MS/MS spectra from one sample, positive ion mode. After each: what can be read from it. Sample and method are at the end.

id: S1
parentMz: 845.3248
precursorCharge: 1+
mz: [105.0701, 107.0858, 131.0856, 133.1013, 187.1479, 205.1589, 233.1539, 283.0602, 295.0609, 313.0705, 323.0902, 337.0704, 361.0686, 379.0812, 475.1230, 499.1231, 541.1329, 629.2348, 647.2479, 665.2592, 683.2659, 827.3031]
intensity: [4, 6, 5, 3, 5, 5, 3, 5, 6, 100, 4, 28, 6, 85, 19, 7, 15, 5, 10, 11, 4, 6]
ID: Precursor loses C6H12O6 to 665.2592. By mass alone: 131.0856 C10H11+, 107.0858 C8H11+. Elutes at 5.7 min.

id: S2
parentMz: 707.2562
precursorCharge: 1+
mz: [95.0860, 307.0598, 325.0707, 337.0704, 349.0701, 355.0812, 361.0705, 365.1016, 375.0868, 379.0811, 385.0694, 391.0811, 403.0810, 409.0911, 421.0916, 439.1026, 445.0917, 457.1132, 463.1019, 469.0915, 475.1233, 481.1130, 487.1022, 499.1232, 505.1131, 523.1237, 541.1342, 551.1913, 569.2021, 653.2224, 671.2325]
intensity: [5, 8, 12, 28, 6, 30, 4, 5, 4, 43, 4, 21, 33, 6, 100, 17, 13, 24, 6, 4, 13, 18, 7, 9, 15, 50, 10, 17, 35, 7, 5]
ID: Tentative formulas, best first: C35H39N4O12+ (score 0.16, explains 100%). By mass alone: 95.0860 C7H11+. Elutes at 5.7 min.

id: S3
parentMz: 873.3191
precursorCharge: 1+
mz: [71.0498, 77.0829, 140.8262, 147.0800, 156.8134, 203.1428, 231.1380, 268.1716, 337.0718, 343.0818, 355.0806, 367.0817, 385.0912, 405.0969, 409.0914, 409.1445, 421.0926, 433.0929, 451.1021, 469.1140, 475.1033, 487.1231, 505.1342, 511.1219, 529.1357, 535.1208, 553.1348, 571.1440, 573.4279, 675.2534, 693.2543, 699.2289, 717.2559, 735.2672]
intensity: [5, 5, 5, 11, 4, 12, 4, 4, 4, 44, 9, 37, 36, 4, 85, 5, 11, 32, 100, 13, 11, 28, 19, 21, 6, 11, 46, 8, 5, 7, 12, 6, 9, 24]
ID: Precursor loses C6H12O6 to 693.2543. By mass alone: 71.0498 C4H7O+. Elutes at 5.7 min.

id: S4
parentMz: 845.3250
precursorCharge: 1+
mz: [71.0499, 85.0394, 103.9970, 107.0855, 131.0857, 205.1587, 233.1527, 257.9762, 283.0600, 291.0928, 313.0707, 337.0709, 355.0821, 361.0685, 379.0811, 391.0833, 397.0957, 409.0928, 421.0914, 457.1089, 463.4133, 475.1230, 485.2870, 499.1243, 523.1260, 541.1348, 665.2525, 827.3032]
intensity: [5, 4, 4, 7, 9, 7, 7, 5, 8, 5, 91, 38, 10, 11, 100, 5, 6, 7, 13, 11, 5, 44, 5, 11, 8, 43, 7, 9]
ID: By mass alone: 131.0857 C10H11+, 107.0855 C8H11+. Elutes at 5.7 min.

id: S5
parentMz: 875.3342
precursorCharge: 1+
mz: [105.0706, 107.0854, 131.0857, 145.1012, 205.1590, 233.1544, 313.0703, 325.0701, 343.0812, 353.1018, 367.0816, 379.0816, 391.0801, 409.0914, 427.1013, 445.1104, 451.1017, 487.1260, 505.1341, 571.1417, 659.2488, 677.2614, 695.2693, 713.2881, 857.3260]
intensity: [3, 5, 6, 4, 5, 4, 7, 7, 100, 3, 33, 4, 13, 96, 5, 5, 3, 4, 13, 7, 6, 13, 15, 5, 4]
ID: Tentative composition C44H51N4O15+. This ion alone may not settle the call. Elutes at 5.7 min.
Annotated peaks: 107.0854 C8H11+; 131.0857 C10H11+; 205.1590 C14H21O+; 313.0703 C17H13O6+; 325.0701 C18H13O6+; 571.1417 C23H27N2O15+

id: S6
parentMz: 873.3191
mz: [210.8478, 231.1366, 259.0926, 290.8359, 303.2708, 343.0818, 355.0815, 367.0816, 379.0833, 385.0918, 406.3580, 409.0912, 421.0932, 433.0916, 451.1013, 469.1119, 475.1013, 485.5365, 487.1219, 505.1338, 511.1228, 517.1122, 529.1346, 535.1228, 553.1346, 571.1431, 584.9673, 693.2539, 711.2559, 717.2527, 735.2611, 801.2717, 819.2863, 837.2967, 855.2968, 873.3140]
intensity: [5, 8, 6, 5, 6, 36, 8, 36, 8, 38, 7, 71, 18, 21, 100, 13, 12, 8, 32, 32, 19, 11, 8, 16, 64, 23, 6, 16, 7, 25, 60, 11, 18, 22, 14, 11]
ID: Precursor loses 2 H2O to 837.2967, 3 H2O to 819.2863, C6H12O6 to 693.2539. Elutes at 5.7 min.

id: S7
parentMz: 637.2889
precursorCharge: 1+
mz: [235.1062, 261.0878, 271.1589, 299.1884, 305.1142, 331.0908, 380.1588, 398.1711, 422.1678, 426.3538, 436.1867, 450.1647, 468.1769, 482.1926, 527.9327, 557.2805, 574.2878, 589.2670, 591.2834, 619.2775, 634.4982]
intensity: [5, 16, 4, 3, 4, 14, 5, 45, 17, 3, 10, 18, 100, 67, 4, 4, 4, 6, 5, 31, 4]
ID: Tentative composition C33H41N4O9+. Likely class: Tetrapyrroles and derivatives. Elutes at 5.7 min.
Annotated peaks: 261.0878 C13H13N2O4+; 305.1142 C15H17N2O5+; 331.0908 C13H17NO9+•; 398.1711 C21H24N3O5+; 422.1678 C20H26N2O8+•; 436.1867 C24H26N3O5+; 450.1647 C24H24N3O6+; 468.1769 C24H26N3O7+; 482.1926 C25H28N3O7+; 589.2670 C32H37N4O7+ (loss of CH4O2); 591.2834 C32H39N4O7+ (loss of CH2O2); 619.2775 C33H39N4O8+ (loss of H2O)

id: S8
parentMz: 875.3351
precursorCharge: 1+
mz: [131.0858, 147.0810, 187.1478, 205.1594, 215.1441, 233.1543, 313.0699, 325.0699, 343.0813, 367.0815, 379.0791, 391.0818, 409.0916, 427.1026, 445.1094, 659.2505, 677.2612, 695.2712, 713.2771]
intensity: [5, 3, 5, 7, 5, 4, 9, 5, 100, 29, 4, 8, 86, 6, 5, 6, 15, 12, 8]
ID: Tentative composition C44H51N4O15+. This ion alone may not settle the call. Elutes at 5.7 min.
Annotated peaks: 131.0858 C10H11+; 187.1478 C14H19+; 205.1594 C14H21O+; 215.1441 C15H19O+; 313.0699 C17H13O6+; 325.0699 C18H13O6+; 379.0791 C16H15N2O9+; 659.2505 C37H39O11+; 695.2712 C38H39N4O9+

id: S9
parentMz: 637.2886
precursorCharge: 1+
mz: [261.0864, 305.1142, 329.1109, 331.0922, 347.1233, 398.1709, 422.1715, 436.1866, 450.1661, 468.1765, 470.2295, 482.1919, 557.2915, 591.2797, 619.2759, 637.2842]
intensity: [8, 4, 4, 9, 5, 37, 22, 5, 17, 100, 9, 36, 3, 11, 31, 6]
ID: Tentative composition C33H41N4O9+. Likely class: Tetrapyrroles and derivatives. Elutes at 5.7 min.
Annotated peaks: 261.0864 C13H13N2O4+; 331.0922 C16H15N2O6+; 347.1233 C17H19N2O6+; 398.1709 C21H24N3O5+; 422.1715 C23H24N3O5+; 436.1866 C24H26N3O5+; 450.1661 C24H24N3O6+; 468.1765 C24H26N3O7+; 470.2295 C25H32N3O6+; 482.1919 C25H28N3O7+; 591.2797 C32H39N4O7+ (loss of CH2O2); 619.2759 C33H39N4O8+ (loss of H2O); 637.2842 C33H41N4O9+ precursor

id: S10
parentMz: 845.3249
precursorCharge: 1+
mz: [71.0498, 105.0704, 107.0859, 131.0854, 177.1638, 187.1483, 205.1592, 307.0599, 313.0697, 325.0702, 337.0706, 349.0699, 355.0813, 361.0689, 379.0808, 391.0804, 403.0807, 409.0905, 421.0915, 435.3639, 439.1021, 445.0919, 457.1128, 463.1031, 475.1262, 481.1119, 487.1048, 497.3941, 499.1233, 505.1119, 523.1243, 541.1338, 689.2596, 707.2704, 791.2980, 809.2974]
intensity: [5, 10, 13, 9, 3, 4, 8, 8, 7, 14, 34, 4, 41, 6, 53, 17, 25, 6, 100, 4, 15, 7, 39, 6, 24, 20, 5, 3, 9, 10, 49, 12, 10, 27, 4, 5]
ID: By mass alone: 131.0854 C10H11+, 107.0859 C8H11+, 105.0704 C8H9+. Elutes at 5.7 min.

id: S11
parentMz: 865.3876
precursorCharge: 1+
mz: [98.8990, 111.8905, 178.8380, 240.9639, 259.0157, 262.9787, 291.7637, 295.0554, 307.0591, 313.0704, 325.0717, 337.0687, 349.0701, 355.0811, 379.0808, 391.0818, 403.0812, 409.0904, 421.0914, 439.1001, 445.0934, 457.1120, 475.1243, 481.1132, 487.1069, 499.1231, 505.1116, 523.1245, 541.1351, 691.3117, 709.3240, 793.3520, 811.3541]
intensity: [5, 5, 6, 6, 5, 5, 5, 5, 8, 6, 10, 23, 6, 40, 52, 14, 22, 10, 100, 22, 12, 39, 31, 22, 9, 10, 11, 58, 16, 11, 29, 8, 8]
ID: Tentative composition C43H61O18+. This ion alone may not settle the call. Elutes at 5.8 min.
Annotated peaks: 307.0591 C18H11O5+; 313.0704 C17H13O6+; 325.0717 C18H13O6+; 349.0701 C20H13O6+; 355.0811 C19H15O7+; 379.0808 C21H15O7+; 391.0818 C22H15O7+; 403.0812 C23H15O7+; 409.0904 C22H17O8+; 421.0914 C23H17O8+; 445.0934 C25H17O8+; 457.1120 C23H21O10+; 475.1243 C23H23O11+; 487.1069 C20H23O14+; 499.1231 C25H23O11+; 811.3541 C43H55O15+ (loss of 3 H2O)

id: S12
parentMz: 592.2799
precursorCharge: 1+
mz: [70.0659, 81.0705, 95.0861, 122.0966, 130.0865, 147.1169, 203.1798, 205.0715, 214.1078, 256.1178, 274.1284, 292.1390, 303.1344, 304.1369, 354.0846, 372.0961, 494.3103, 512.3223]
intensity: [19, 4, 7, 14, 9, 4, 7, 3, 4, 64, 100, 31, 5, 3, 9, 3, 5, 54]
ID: Tentative formulas, best first: C27H46NO11S+ (score 0.13, explains 94%). Precursor loses SO3 to 512.3223. By mass alone: 130.0865 C6H12NO2+, 122.0966 C8H12N+, 95.0861 C7H11+, 70.0659 C4H8N+. Possible markers: 70.0659 (proline immonium). Elutes at 5.8 min.

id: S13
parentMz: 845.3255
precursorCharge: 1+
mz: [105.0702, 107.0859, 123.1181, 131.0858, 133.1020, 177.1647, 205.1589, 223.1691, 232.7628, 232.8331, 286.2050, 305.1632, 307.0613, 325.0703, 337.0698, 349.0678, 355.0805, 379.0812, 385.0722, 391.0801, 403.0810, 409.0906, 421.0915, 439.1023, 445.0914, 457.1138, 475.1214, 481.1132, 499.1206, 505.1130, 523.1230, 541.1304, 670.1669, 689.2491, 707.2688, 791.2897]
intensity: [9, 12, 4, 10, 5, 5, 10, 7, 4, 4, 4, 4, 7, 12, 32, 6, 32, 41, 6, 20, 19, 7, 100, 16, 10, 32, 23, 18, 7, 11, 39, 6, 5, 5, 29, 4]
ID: By mass alone: 131.0858 C10H11+, 107.0859 C8H11+, 105.0702 C8H9+. Elutes at 5.8 min.

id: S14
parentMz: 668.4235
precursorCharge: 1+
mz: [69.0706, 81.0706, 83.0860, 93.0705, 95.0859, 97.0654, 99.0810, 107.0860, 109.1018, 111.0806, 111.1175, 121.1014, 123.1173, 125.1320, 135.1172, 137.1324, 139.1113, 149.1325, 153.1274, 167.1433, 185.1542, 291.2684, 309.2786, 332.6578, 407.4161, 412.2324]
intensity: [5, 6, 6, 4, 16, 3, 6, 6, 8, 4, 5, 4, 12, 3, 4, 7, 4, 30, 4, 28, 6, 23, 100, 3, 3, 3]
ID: Tentative formulas, best first: C32H62NO13+ (score 0.51, explains 100%). The first would be C32H58O13 as [M+NH4]+. Under C32H62NO13+: assigned ions: 309.2786 C20H37O2+, 291.2684 C20H35O+, 185.1542 C11H21O2+, 167.1433 C11H19O+, 149.1325 C11H17+, 137.1324 C10H17+, 123.1173 C9H15+, 111.1175 C8H15+, 109.1018 C8H13+, 107.0860 C8H11+, 99.0810 C6H11O+, 95.0859 C7H11+, 93.0705 C7H9+, 83.0860 C6H11+, 81.0706 C6H9+, 69.0706 C5H9+. Elutes at 5.8 min.

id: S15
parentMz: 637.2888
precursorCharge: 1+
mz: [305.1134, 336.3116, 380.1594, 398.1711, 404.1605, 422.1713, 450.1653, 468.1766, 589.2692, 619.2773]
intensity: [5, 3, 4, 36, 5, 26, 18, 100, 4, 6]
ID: Tentative formulas, best first: C33H41N4O9+ (score 0.10, explains 91%). Elutes at 5.8 min.

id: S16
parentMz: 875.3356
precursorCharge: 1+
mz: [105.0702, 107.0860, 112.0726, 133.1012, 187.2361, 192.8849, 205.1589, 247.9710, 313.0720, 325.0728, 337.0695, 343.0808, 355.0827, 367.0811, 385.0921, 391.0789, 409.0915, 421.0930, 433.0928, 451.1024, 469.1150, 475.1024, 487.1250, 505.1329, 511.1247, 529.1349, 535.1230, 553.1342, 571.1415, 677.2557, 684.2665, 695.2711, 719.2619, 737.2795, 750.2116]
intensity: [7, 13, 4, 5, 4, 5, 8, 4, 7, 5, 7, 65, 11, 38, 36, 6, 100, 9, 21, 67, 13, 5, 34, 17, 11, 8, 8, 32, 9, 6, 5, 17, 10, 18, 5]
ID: Tentative composition C44H51N4O15+. This ion alone may not settle the call. Elutes at 5.8 min.
Annotated peaks: 105.0702 C8H9+; 107.0860 C8H11+; 133.1012 C10H13+; 205.1589 C14H21O+; 343.0808 C18H15O7+; 391.0789 C17H15N2O9+; 571.1415 C23H27N2O15+; 677.2557 C32H41N2O14+; 684.2665 C35H42NO13+; 719.2619 C41H39N2O10+; 750.2116 C36H36N3O15+

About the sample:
Source: Welwitschia mirabilis
Instrument: Orbitrap Fusion
Sample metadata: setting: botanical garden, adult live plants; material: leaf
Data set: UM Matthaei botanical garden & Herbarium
